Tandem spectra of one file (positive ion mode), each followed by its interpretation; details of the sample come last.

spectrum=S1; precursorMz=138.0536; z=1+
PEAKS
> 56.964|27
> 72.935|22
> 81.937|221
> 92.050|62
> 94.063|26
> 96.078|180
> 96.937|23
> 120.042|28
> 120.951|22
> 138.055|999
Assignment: Tentative composition C7H8NO2+. Eluted at 4 s.

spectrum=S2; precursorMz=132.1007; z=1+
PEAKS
> 53.036|77
> 58.064|999 C3H8N+ (loss of C3H6O2)
> 59.073|862
> 60.079|103 C3H10N+ (loss of C3H4O2)
> 72.938|43
> 73.027|131 C3H5O2+ (loss of C3H9N)
> 77.038|78
> 89.039|44
> 107.048|375
> 132.103|677 precursor
Assignment: C6H14NO2+; most likely C6H13NO2 as [M+H]+. No structure assigned. Eluted at 13 s.
Candidates for C6H13NO2 [M+H]+, with the chance of each: Beta-alanine betaine, C[N+](C)(C)CCC(=O)[O-] 56% | other 44%

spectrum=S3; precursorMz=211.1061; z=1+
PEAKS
> 68.049|240 C4H6N+
> 70.064|999 C4H8N+
> 72.042|95
> 86.059|799 C4H8NO+
> 98.057|305
> 100.073|82
> 114.055|72 C5H8NO2+ (loss of C5H7NO)
> 151.084|70
> 167.115|82
> 211.107|821 precursor
Assignment: Tentatively Cyclic-Pro-hyp, O=C1C2CC(O)CN2C(=O)C2CCCN12 or a related isomer (C10H14N2O3, [M+H]+). Eluted at 26 s.
Candidates for C10H14N2O3 [M+H]+, with the chance of each: Cyclic-Pro-hyp, O=C1C2CC(O)CN2C(=O)C2CCCN12 57% | other 43%

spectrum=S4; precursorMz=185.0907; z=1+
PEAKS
> 68.050|24 C4H6N+
> 69.052|28
> 72.045|24 C3H6NO+
> 86.060|108 C4H8NO+ (loss of C4H5NO2)
> 87.062|57
> 114.056|21 C5H8NO2+ (loss of C3H5NO)
> 139.083|25
> 140.089|27
> 157.098|17 C7H13N2O2+ (loss of CO)
> 185.092|999 precursor
Assignment: C8H13N2O3+; most likely C8H12N2O3 as [M+H]+. No structure assigned. Likely class: Carboxylic acids and derivatives. Eluted at 28 s.
Candidates for C8H12N2O3 [M+H]+, with the chance of each: S,R,R-cyclo(Ala, OHPro), CC1N=C(O)C2CC(O)CN2C1=O 47% | CN1CC(=O)N2CC(O)CC2C1=O 8% | CC1NC(=O)C2C(O)CCN2C1=O (in silico) 3% | other 42%

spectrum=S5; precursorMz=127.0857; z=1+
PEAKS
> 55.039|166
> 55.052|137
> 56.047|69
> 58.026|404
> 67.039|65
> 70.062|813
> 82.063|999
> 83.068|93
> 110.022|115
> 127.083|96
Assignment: Composition C6H11N2O+; not identified further. This scan alone may not settle the call. Much of the strong signal is not assigned to this ion. Eluted at 30 s.

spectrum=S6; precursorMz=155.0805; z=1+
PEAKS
> 58.031|103
> 70.065|999 C4H8N+ (loss of C3H3NO2)
> 82.065|318 C5H8N+ (loss of C2H3NO2)
> 85.041|93
> 86.047|46
> 109.078|46
> 127.089|183
> 138.051|58
> 139.036|47
> 155.081|202 precursor
Assignment: [M+H]+ of C7H10N2O2; probably Cyclo-prolylglycine, O=C1NCC(=O)N2CCCC12 or a near isomer. This scan alone may not settle the call. Eluted at 31 s.
Candidates for C7H10N2O2 [M+H]+, with the chance of each: Cyclo-prolylglycine, O=C1NCC(=O)N2CCCC12 84% | other 16%

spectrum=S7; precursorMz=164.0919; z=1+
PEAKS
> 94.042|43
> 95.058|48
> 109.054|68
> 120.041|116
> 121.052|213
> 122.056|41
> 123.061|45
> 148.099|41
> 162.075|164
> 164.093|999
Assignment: Composition C7H10N5+; not identified further. Eluted at 32 s.

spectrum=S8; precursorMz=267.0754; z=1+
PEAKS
> 199.080|8
> 203.079|236 C9H12N2NaO2+ (loss of CH4OS)
> 204.082|36
> 205.084|16
> 267.078|999 precursor
Assignment: Tentative composition C10H16N2NaO3S+. Eluted at 32 s.
Candidates for C10H16N2O3S [M+Na]+, with the chance of each: Cyclo(L-Pro-OMet), C[S+]([O-])CCC1NC(=O)C2CCCN2C1=O 41% | other 59%

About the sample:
Sample origin: Antarctic bacteria
Instrument: Agilent QTOF
Sample metadata: medium: YEME; treatment: sodium nitroprusside (SNP)
Study: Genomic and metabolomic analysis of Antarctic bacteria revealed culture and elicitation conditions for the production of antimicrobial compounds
Tags: Metabolome, Antarctic, Bacteria
